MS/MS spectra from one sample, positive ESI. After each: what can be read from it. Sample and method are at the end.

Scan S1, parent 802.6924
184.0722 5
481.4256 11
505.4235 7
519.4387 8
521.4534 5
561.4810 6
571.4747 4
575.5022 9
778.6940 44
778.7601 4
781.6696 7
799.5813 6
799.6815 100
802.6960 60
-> Best ion formula, uncertain: C50H92NO6+. Observed at 581 s.

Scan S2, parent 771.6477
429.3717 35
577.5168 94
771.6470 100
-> Best ion formula, uncertain: C49H87O6+. This scan alone may not settle the call. Observed at 588 s.
Annotated peaks: 771.6470 = precursor; 577.5168 = C37H69O4+ (C12H18O2 lost); 429.3717 = C29H49O2+

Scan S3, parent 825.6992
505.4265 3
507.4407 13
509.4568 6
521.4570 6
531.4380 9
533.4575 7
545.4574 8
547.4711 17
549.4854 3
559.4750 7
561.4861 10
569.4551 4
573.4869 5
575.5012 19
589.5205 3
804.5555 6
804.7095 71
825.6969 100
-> Best ion formula, uncertain: C53H93O6+. Another ion of the same compound would help confirm this. Observed at 586 s.
Annotated peaks: 825.6969 = precursor; 589.5205 = C38H69O4+; 575.5012 = C37H67O4+; 573.4869 = C37H65O4+; 569.4551 = C37H61O4+; 561.4861 = C36H65O4+; 559.4750 = C36H63O4+; 549.4854 = C35H65O4+; 547.4711 = C35H63O4+; 545.4574 = C35H61O4+; 533.4575 = C34H61O4+; 531.4380 = C34H59O4+; 521.4570 = C33H61O4+; 509.4568 = C32H61O4+; 507.4407 = C32H59O4+; 505.4265 = C32H57O4+

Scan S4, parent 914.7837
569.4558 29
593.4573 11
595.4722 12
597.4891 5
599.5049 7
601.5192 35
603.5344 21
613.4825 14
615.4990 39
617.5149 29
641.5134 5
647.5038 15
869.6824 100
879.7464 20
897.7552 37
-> Best ion formula, uncertain: C57H104NO7+. Observed at 572 s.
Annotated peaks: 897.7552 = C57H101O7+ (NH3 lost); 879.7464 = C57H99O6+ (H2O + NH3 lost); 641.5134 = C41H69O5+; 617.5149 = C39H69O5+; 615.4990 = C39H67O5+; 613.4825 = C39H65O5+; 603.5344 = C39H71O4+; 601.5192 = C39H69O4+; 599.5049 = C39H67O4+; 597.4891 = C39H65O4+; 569.4558 = C37H61O4+

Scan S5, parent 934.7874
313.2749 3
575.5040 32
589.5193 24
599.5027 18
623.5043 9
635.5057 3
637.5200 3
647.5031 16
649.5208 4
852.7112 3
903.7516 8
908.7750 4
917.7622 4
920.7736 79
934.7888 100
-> Composition C60H104NO6+; not identified further. This scan alone may not settle the call. Observed at 607 s.
Annotated peaks: 934.7888 = precursor; 920.7736 = C59H102NO6+ (CH2 lost); 917.7622 = C60H101O6+ (NH3 lost); 908.7750 = C58H102NO6+ (C2H2 lost); 852.7112 = C54H94NO6+ (C6H10 lost); 649.5208 = C43H69O4+; 647.5031 = C43H67O4+; 637.5200 = C42H69O4+; 635.5057 = C42H67O4+; 623.5043 = C41H67O4+; 599.5027 = C39H67O4+; 589.5193 = C38H69O4+; 575.5040 = C37H67O4+; 313.2749 = C19H37O3+

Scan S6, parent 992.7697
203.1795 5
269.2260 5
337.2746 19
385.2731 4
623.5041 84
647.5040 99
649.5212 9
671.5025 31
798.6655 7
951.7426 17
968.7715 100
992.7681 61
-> Composition C65H102NO6+; not identified further. Class: Glycerolipids. Observed at 590 s.
Annotated peaks: 992.7681 = precursor; 951.7426 = C63H99O6+ (C2H3N lost); 671.5025 = C45H67O4+; 647.5040 = C43H67O4+; 623.5041 = C41H67O4+; 385.2731 = C25H37O3+; 337.2746 = C21H37O3+; 269.2260 = C20H29+; 203.1795 = C15H23+

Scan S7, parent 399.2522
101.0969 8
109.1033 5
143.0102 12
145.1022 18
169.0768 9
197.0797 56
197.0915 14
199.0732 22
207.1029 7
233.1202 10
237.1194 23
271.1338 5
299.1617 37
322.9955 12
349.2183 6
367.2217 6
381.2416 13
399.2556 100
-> Losses from the precursor: H2O to 381.2416. Low-mass fragments fit 101.0969 C6H13O+. Observed at 598 s.

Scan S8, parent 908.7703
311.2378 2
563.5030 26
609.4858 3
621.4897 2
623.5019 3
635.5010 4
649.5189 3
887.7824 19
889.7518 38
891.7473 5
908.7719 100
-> Best ion formula, uncertain: C58H102NO6+. Observed at 607 s.
Annotated peaks: 908.7719 = precursor; 891.7473 = C58H99O6+ (NH3 lost); 889.7518 = C58H99NO5+•; 649.5189 = C43H69O4+; 635.5010 = C42H67O4+; 623.5019 = C41H67O4+; 621.4897 = C41H65O4+; 609.4858 = C40H65O4+; 563.5030 = C36H67O4+; 311.2378 = C22H31O+

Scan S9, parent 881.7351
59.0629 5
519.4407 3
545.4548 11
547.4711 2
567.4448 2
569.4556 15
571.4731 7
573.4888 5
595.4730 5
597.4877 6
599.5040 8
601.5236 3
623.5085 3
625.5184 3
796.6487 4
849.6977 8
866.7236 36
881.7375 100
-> Best ion formula, uncertain: C55H97N2O6+. Another ion of the same compound would help confirm this. Observed at 576 s.
Annotated peaks: 881.7375 = precursor; 599.5040 = C39H67O4+; 597.4877 = C39H65O4+; 595.4730 = C39H63O4+; 573.4888 = C37H65O4+; 571.4731 = C37H63O4+; 519.4407 = C33H59O4+

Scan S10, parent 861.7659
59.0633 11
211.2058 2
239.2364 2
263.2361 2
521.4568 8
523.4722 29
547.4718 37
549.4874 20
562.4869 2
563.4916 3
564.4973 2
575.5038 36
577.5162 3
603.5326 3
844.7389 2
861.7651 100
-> Best ion formula, uncertain: C53H101N2O6+. Another ion of the same compound would help confirm this. Observed at 604 s.
Annotated peaks: 861.7651 = precursor; 844.7389 = C53H98NO6+ (NH3 lost); 575.5038 = C37H67O4+; 564.4973 = C35H66NO4+; 549.4874 = C35H65O4+; 547.4718 = C35H63O4+; 523.4722 = C33H63O4+; 521.4568 = C33H61O4+; 263.2361 = C18H31O+; 239.2364 = C16H31O+; 211.2058 = C14H27O+

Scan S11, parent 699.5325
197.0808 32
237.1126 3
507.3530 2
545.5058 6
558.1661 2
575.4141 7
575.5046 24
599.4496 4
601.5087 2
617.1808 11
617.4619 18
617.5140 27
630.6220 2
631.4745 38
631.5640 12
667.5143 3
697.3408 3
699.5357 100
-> Reads as inorganic or metal-containing ion. This scan alone may not settle the call. Observed at 569 s.

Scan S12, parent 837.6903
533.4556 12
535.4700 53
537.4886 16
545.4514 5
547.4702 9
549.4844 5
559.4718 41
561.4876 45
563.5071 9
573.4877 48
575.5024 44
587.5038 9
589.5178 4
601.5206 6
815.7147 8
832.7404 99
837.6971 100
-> Best ion formula, uncertain: C52H94NaO6+. Another ion of the same compound would help confirm this. Observed at 601 s.
Annotated peaks: 837.6971 = precursor; 601.5206 = C39H69O4+; 545.4514 = C33H62NaO4+; 537.4886 = C34H65O4+

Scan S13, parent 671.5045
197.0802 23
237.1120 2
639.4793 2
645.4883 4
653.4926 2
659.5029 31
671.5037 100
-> Candidate ion formulas, none certain: C45H67O4+, score 0.75. The first would be C45H66O4 as [M+H]+. Assuming C45H67O4+: fragments: 653.4926 C45H65O3+, 645.4883 C43H65O4+, 639.4793 C44H63O3+, 237.1120 C13H17O4+, 197.0802 C10H13O4+. Observed at 567 s.

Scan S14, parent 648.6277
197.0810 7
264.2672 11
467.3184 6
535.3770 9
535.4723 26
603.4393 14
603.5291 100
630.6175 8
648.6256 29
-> Best ion formula, uncertain: C42H82NO3+. This scan alone may not settle the call. Much of the strong signal is not assigned to this ion. Observed at 598 s.

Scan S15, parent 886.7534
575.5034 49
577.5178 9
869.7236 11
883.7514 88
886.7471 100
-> Composition C55H100NO7+; not identified further. This scan alone may not settle the call. Observed at 584 s.

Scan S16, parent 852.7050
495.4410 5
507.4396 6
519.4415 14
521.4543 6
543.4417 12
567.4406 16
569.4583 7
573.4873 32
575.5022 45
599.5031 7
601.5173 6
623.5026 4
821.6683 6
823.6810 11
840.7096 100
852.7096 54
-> Best ion formula, uncertain: C54H94NO6+. This scan alone may not settle the call. Observed at 578 s.
Annotated peaks: 852.7096 = precursor; 823.6810 = C53H91O6+ (CH3N lost); 821.6683 = C53H89O6+ (CH5N lost); 623.5026 = C41H67O4+; 601.5173 = C39H69O4+; 599.5031 = C39H67O4+; 575.5022 = C37H67O4+; 573.4873 = C37H65O4+; 569.4583 = C37H61O4+; 567.4406 = C37H59O4+; 543.4417 = C35H59O4+; 521.4543 = C33H61O4+; 519.4415 = C33H59O4+; 507.4396 = C32H59O4+; 495.4410 = C31H59O4+

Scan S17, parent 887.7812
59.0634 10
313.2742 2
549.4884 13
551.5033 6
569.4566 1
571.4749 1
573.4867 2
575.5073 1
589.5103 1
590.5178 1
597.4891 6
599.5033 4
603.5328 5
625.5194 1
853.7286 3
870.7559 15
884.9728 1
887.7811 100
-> Best ion formula, uncertain: C55H103N2O6+. Observed at 607 s.
Annotated peaks: 887.7811 = precursor; 870.7559 = C55H100NO6+ (NH3 lost); 599.5033 = C39H67O4+; 571.4749 = C37H63O4+; 551.5033 = C35H67O4+; 549.4884 = C35H65O4+; 313.2742 = C19H37O3+

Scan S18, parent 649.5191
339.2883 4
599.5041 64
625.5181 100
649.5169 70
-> Reads as inorganic or metal-containing ion. Observed at 603 s.

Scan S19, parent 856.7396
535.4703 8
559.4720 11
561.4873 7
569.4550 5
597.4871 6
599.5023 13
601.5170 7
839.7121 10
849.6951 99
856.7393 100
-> Composition C54H98NO6+; not identified further. Observed at 594 s.

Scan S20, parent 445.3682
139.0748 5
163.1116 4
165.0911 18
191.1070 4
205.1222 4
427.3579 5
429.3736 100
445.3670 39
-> Composition C29H49O3+; not identified further. This scan alone may not settle the call. Observed at 605 s.

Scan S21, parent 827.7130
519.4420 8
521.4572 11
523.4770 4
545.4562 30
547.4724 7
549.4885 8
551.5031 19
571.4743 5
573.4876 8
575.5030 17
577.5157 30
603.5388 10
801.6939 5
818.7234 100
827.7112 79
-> Best ion formula, uncertain: C53H95O6+. Observed at 599 s.

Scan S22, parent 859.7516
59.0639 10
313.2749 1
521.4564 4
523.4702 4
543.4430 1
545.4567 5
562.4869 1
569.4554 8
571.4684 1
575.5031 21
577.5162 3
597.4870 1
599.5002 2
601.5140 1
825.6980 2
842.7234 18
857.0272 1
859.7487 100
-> Best ion formula, uncertain: C53H99N2O6+. Another ion of the same compound would help confirm this. Observed at 591 s.
Annotated peaks: 859.7487 = precursor; 842.7234 = C53H96NO6+ (NH3 lost); 601.5140 = C34H69N2O6+; 597.4870 = C34H65N2O6+; 575.5031 = C37H67O4+; 571.4684 = C32H63N2O6+; 569.4554 = C32H61N2O6+; 545.4567 = C35H61O4+; 543.4430 = C35H59O4+; 523.4702 = C33H63O4+; 521.4564 = C33H61O4+; 313.2749 = C19H37O3+

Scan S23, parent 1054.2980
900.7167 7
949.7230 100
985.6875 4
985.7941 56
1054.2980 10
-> Reads as siloxane background ion. This scan alone may not settle the call. Observed at 595 s.

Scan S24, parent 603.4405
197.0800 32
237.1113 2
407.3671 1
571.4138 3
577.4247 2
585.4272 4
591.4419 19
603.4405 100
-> Losses from the precursor: H2O to 585.4272, CH4O to 571.4138. Candidate ion formulas, none certain: C40H59O4+, score 0.83. The first would be C40H58O4 as [M+H]+. Assuming C40H59O4+: fragments: 585.4272 C40H57O3+, 577.4247 C38H57O4+, 571.4138 C39H55O3+, 407.3671 C30H47+, 237.1113 C13H17O4+, 197.0800 C10H13O4+. Observed at 566 s.

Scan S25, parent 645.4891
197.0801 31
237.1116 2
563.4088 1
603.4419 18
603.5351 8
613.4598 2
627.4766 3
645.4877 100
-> Best ion formula, uncertain: C43H65O4+. Observed at 567 s.
Annotated peaks: 645.4877 = precursor; 627.4766 = C43H63O3+ (H2O lost); 613.4598 = C42H61O3+ (CH4O lost); 603.4419 = C40H59O4+ (C3H6 lost); 563.4088 = C37H55O4+ (C6H10 lost); 237.1116 = C13H17O4+; 197.0801 = C10H13O4+

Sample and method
Sample origin: Rattus norvegicus
Preparation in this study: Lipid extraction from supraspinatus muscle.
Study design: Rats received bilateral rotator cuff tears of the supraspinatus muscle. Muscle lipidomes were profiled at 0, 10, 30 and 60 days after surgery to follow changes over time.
Time: 30 days after surgery
Setting: right shoulder
Material: supraspinatus muscle
Health: rotator cuff tear
Title: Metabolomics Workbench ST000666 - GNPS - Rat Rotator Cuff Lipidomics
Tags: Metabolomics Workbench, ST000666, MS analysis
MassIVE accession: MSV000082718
